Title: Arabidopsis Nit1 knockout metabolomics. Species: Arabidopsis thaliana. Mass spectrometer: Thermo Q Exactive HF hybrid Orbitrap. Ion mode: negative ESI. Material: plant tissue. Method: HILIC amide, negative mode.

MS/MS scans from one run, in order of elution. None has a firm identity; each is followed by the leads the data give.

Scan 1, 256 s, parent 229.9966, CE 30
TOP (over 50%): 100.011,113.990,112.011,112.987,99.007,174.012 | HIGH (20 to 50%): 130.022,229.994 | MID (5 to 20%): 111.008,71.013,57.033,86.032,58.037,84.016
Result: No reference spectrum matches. No confident formula. Low-mass fragments fit 111.008 C5H3O3-, 99.007 C4H3O3-, 71.013 C3H3O2-.

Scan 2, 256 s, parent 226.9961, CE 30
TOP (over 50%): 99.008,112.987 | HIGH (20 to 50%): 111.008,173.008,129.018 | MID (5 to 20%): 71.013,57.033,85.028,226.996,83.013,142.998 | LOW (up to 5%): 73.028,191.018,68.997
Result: Ion C6H8ClO7-, likely [M-H]- of C6H9ClO7; structure open. Confidence 0.81.
Candidates, with the chance of each: O=C1OC(C(O)CO)C2(O)OC12O as [M+Cl]-, p=8%; 5-[(1S)-1,2-dihydroxyethyl]-4-hydroperoxyoxolane-2,3-dione, O=C1OC(C(O)CO)C(OO)C1=O as [M+Cl]-, p=7%; 5-[(1S)-1,2-dihydroxyethyl]-3,3-dihydroxyoxolane-2,4-dione, O=C1OC(C(O)CO)C(=O)C1(O)O as [M+Cl]-, p=6%; O=C(O)C(O)C(O)C(Cl)C(O)C(=O)O as [M-H]- (in silico), p=4%; something else, p=75%
Fragment ions: 57.033 C3H5O- (C3H3ClO6 lost); 71.013 C3H3O2- (C3H5ClO5 lost); 73.028 C3H5O2- (C3H3ClO5 lost); 83.013 C4H3O2- (C2H5ClO5 lost); 85.028 C4H5O2- (C2H3ClO5 lost); 99.008 C4H3O3- (C2H5ClO4 lost); 111.008 C5H3O3- (CH5ClO4 lost); 112.987 C4HO4- (C2H7ClO3 lost); 129.018 C5H5O4- (CH3ClO3 lost); 142.998 C5H3O5- (CH5ClO2 lost); 173.008 C6H5O6- (H3ClO lost); 226.996 C6H8ClO7- (precursor)

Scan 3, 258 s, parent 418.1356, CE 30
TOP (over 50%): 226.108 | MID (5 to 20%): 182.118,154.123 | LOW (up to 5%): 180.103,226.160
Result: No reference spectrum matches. No confident formula. Low-mass fragments fit 154.123 C9H16NO-.

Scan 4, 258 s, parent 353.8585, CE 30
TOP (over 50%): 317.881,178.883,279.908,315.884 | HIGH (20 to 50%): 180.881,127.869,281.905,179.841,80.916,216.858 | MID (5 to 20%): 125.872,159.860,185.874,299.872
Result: Likely inorganic or metal-containing ion. Confidence 0.80.

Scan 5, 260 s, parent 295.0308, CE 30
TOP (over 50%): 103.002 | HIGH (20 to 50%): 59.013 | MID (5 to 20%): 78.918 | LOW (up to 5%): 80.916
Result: Ion formula probably C9H11O11-. This scan alone may not settle the call. Confidence 0.86.
Candidates for C9H12O11 [M-H]-, with the chance of each: O=C1OC(O)(CO)C(=O)OC(O)(CO)C(=O)OC1CO, p=19%; O=COC1OC(OC(C(=O)O)C(=O)O)C(O)C(O)C1O, p=6%; something else, p=75%
Fragment ions: 59.013 C2H3O2-; 103.002 C3H3O4- (C6H8O7 lost)

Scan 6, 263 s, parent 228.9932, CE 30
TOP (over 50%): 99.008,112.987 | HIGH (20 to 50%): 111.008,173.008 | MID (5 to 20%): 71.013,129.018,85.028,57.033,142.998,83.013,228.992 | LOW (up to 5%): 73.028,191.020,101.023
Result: Ion C6H8ClO7-, likely [M-H]- of C6H9ClO7; structure open. The selected precursor is its M+2 isotope peak. Confidence 0.72.

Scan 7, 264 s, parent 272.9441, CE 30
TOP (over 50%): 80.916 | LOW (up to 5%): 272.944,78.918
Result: Likely inorganic or metal-containing ion. This scan alone may not settle the call. Confidence 0.78.

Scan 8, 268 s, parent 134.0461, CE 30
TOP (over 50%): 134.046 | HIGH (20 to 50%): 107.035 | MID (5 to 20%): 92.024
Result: [M-H]- of C5H5N5, probably Adenine, Nc1nc[nH]c2ncnc1-2. This scan alone may not settle the call. Confidence 0.71.
Candidates for C5H5N5 [M-H]-, with the chance of each: Adenine, Nc1nc[nH]c2ncnc1-2, p=71%; 1,6-dihydroimidazo[4,5-e][1,2,4]triazepine, C1=NNC=Nc2nc[nH]c21, p=7%; something else, p=22%
Fragment ions: 92.024 C4H2N3- (CH2N2 lost); 107.035 C4H3N4- (HCN lost); 134.046 C5H4N5- (precursor)

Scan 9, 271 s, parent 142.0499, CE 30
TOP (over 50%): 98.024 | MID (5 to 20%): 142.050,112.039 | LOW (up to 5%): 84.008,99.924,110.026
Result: Ion C6H8NO3-, likely [M-H]- of C6H9NO3; structure open. Confidence 0.83.
Fragment ions: 84.008 C3H2NO2- (C3H6O lost); 98.024 C4H4NO2- (C2H4O lost); 112.039 C5H6NO2- (CH2O lost); 142.050 C6H8NO3- (precursor)

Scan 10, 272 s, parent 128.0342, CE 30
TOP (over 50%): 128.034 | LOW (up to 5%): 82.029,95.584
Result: Ion formula probably C5H6NO3-. This scan alone may not settle the call. Confidence 0.82.
Fragment ions: 82.029 C4H4NO- (CH2O2 lost); 128.034 C5H6NO3- (precursor)

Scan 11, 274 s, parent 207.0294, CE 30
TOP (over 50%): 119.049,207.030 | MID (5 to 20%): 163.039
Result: Ion C10H7O5-, likely [M-H]- of C10H8O5; structure open. Confidence 0.99.
Candidates for C10H8O5 [M-H]-, with the chance of each: 4-(2-carboxyethenyl)-2-hydroxybenzoic acid, O=C(O)C=Cc1ccc(C(=O)O)c(O)c1, p=8%; 5-[(E)-2-carboxyethenyl]-2-hydroxybenzoic acid, O=C(O)C=Cc1ccc(O)c(C(=O)O)c1, p=4%; 2-(4-hydroxy-3-oxo-1H-2-benzofuran-1-yl)acetic acid, O=C(O)CC1OC(=O)c2c(O)cccc21, p=4%; something else, p=84%
Fragment ions: 119.049 C8H7O- (C2O4 lost); 163.039 C9H7O3- (CO2 lost); 207.030 C10H7O5- (precursor)

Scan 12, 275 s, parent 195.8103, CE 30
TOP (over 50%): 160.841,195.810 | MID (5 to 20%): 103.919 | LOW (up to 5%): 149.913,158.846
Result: Likely inorganic or metal-containing ion. Confidence 0.80.

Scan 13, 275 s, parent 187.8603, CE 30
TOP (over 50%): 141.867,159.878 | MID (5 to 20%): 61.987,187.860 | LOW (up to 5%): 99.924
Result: Likely inorganic or metal-containing ion. Confidence 0.80.

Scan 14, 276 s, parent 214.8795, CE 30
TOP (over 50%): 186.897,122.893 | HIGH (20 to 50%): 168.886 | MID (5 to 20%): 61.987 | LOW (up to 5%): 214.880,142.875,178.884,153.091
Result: Likely inorganic or metal-containing ion. Confidence 0.80.

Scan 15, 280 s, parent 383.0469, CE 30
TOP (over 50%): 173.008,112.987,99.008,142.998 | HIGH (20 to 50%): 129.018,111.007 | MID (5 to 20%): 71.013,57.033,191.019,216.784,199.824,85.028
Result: Ion formula probably C12H15O14-. Confidence 0.82.
Candidates for C6H8O7 [2M-H]-, with the chance of each: 5-[(1S)-1,2-dihydroxyethyl]-3,4,5-trihydroxyfuran-2-one, O=C1OC(O)(C(O)CO)C(O)=C1O, p=19%; 5-[(1S)-1,2-dihydroxyethyl]-3,3-dihydroxyoxolane-2,4-dione, O=C1OC(C(O)CO)C(=O)C1(O)O, p=15%; 1-(hydroxymethyl)ethane-1,1,2-tricarboxylic acid, O=C(O)CC(CO)(C(=O)O)C(=O)O, p=5%; something else, p=61%
Fragment ions: 57.033 C3H5O-; 71.013 C3H3O2-; 85.028 C4H5O2-; 99.008 C4H3O3-; 111.007 C5H3O3-; 112.987 C4HO4-; 129.018 C5H5O4-; 142.998 C5H3O5-; 173.008 C6H5O6-; 191.019 C6H7O7- (C6H8O7 lost)

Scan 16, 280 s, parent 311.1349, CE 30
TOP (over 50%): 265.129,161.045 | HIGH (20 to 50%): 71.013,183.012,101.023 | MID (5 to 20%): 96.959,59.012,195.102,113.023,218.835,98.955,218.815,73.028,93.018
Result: Composition C12H23O9-; not identified further. Confidence 0.97.
Fragment ions: 59.012 C2H3O2-; 71.013 C3H3O2-; 73.028 C3H5O2-; 93.018 C2H5O4-; 101.023 C4H5O3-; 113.023 C5H5O3- (C7H18O6 lost); 161.045 C6H9O5- (C6H14O4 lost); 183.012 C4H7O8- (C8H16O lost); 195.102 C11H15O3- (CH8O6 lost)

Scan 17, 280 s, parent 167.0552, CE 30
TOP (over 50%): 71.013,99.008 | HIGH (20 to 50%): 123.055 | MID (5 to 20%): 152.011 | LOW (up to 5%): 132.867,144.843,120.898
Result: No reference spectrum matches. Formula candidates: C5H11O6- (score 0.65, explains 61%). Top candidate: [M-H]- of C5H12O6. If C5H11O6-: fragments: 99.008 C4H3O3-, 71.013 C3H3O2-.

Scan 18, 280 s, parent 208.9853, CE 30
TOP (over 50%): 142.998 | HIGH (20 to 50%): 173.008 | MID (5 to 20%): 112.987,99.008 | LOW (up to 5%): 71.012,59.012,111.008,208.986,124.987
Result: [M+Cl]- of C6H6O6; best candidate, uncertain: Dehydroascorbic acid, O=C1OC(C(O)CO)C(=O)C1=O. Confidence 0.53.
Candidates for C6H6O6 [M+Cl]-, with the chance of each: Dehydroascorbic acid, O=C1OC(C(O)CO)C(=O)C1=O, p=53%; something else, p=47%
Fragment ions: 99.008 C4H3O3- (C2H3ClO3 lost); 112.987 C4HO4- (C2H5ClO2 lost); 142.998 C5H3O5- (CH3ClO lost); 173.008 C6H5O6- (HCl lost); 208.986 C6H6ClO6- (precursor)

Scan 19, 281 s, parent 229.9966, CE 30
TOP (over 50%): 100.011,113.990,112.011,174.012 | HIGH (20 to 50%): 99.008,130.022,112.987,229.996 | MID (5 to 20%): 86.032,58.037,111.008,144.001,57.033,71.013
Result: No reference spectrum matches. No confident formula. Low-mass fragments fit 111.008 C5H3O3-, 99.008 C4H3O3-, 71.013 C3H3O2-.

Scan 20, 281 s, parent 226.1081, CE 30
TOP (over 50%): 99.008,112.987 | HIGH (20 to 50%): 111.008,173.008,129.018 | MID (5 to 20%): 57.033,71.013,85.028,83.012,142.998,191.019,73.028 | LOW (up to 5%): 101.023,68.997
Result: Composition C11H16NO4-; not identified further. This scan alone may not settle the call. Confidence 0.90.
Fragment ions: 57.033 C3H5O- (C8H11NO3 lost); 71.013 C3H3O2- (C8H13NO2 lost); 73.028 C3H5O2- (C8H11NO2 lost); 83.012 C4H3O2- (C7H13NO2 lost); 85.028 C4H5O2- (C7H11NO2 lost); 99.008 C4H3O3- (C7H13NO lost); 111.008 C5H3O3- (C6H13NO lost); 112.987 C4HO4- (C7H15N lost); 129.018 C5H5O4- (C6H11N lost)

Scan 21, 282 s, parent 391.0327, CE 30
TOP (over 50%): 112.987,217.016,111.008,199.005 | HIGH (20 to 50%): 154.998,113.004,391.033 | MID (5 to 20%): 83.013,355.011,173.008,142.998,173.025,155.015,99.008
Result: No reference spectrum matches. No confident formula. Low-mass fragments fit 142.998 C5H3O5-, 111.008 C5H3O3-, 99.008 C4H3O3-, 83.013 C4H3O2-.

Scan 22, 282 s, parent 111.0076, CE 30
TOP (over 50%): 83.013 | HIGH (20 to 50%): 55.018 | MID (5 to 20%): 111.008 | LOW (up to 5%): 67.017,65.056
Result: Ion C5H3O3-, likely [M-H]- of C5H4O3; structure open. Confidence 0.87.
Candidates for C5H4O3 [M-H]-, with the chance of each: 3-hydroxy-2H-pyran-2-one, O=c1occcc1O, p=19%; 3-Hydroxy-4H-pyran-4-one, O=c1ccocc1O, p=7%; 4-hydroxyfuran-3-carbaldehyde, O=Cc1cocc1O, p=6%; 5-hydroxyfuran-2-carbaldehyde, O=Cc1ccc(O)o1, p=4%; 5-oxo-2H-furan-3-carbaldehyde, O=CC1=CC(=O)OC1, p=3%; something else, p=61%
Fragment ions: 55.018 C3H3O- (C2O2 lost); 83.013 C4H3O2- (CO lost); 111.008 C5H3O3- (precursor)

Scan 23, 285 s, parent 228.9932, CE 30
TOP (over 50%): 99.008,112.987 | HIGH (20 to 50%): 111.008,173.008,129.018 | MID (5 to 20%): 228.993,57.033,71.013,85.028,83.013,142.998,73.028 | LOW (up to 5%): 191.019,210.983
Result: Reads as magnesium adduct ion (MgC9H5N2O2S-). Confidence 0.52.

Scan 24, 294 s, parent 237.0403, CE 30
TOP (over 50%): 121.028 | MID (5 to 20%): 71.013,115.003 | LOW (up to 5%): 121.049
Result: [M-H]- of C11H10O6; best candidate, uncertain: 2-(benzoyloxy)butanedioic acid, O=C(O)CC(OC(=O)c1ccccc1)C(=O)O. Class: Benzene and substituted derivatives. Confidence 0.70.
Candidates for C11H10O6 [M-H]-, with the chance of each: 2-(benzoyloxy)butanedioic acid, O=C(O)CC(OC(=O)c1ccccc1)C(=O)O, p=70%; something else, p=30%
Fragment ions: 71.013 C3H3O2- (C8H6O4 lost); 115.003 C4H3O4- (C7H6O2 lost); 121.028 C7H5O2- (C4H4O4 lost)

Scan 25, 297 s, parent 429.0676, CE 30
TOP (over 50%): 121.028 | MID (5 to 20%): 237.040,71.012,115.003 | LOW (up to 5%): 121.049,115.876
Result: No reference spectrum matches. Formula candidates: C18H13N4O9- (score 0.12, explains 95%). Low-mass fragments fit 115.003 C4H3O4-, 71.012 C3H3O2-.

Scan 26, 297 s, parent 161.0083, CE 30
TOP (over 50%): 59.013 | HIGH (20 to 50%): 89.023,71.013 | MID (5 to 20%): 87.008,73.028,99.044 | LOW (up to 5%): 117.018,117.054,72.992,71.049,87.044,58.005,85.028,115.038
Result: Ion formula probably C5H5O6-. Confidence 0.84.
Fragment ions: 59.013 C2H3O2- (C3H2O4 lost); 71.013 C3H3O2- (C2H2O4 lost); 73.028 C3H5O2- (C2O4 lost); 87.008 C3H3O3- (C2H2O3 lost); 89.023 C3H5O3- (C2O3 lost); 117.018 C4H5O4- (CO2 lost)

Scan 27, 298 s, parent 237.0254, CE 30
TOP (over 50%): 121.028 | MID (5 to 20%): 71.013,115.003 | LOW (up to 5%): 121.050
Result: Composition C7H9O9-; not identified further. Another ion of the same compound would help confirm this. The spectrum may be mixed.

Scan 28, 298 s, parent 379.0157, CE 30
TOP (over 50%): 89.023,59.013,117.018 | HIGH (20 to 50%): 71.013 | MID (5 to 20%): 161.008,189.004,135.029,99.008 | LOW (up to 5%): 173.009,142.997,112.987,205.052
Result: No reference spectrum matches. Formula candidates: C12H11O14- (score 0.77, explains 97%); C13H15O9S2- (score 0.13, explains 100%). Top candidate: [M-H]- of C12H12O14. If C12H11O14-: fragment formulas: 189.004 C6H5O7-, 161.008 C5H5O6-, 135.029 C4H7O5-, 117.018 C4H5O4-, 99.008 C4H3O3-, 89.023 C3H5O3-, 71.013 C3H3O2-, 59.013 C2H3O2-.

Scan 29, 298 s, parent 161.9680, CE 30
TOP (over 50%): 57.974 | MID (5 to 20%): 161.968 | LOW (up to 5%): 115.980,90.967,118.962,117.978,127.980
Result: Likely inorganic or metal-containing ion. Confidence 0.80.
